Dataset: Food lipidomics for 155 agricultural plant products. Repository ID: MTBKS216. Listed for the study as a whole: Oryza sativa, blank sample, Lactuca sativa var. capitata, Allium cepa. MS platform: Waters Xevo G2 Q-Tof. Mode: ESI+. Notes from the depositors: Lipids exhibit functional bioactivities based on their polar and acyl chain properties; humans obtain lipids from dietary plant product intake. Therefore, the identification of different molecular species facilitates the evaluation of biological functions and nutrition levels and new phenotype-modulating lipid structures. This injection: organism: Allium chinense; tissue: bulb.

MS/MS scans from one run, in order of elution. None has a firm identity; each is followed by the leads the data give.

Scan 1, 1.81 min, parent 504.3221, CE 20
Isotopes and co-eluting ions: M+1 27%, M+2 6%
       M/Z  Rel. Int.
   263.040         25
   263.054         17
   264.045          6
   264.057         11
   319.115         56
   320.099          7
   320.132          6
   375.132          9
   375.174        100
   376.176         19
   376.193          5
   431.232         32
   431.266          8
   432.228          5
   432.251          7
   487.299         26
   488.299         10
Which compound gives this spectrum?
[M+NH4]+ of C29H43O4P; best candidate, uncertain: CC(C)(C)c1cc2c(c(C(C)(C)C)c1)OP(=O)(O)Oc1c(cc(C(C)(C)C)cc1C(C)(C)C)C2. This scan alone may not settle the call. (p = 0.57).
Candidates for C29H43O4P [M+NH4]+, with the chance of each: CC(C)(C)c1cc2c(c(C(C)(C)C)c1)OP(=O)(O)Oc1c(cc(C(C)(C)C)cc1C(C)(C)C)C2, p=0.57; none of these, p=0.43
Annotated peaks: 487.299 C29H44O4P+; 432.228 C24H35NO4P+; 431.266 C26H40O3P+; 431.232 C25H36O4P+; 375.174 C21H28O4P+

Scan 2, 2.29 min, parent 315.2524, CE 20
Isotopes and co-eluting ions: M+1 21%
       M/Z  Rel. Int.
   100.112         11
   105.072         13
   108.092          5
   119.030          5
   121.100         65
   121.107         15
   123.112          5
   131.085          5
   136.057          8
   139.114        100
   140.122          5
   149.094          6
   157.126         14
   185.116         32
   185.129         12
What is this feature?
The ion is C18H35O4+. Much of the strong signal is not assigned to this ion.

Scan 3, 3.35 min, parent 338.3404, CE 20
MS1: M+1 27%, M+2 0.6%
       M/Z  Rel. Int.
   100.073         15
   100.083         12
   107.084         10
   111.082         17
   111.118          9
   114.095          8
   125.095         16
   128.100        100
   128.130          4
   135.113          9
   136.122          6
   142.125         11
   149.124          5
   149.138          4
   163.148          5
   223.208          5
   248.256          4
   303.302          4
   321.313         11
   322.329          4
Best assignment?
Tentative composition C22H44NO+. This scan alone may not settle the call. Much of the strong signal is not assigned to this ion.
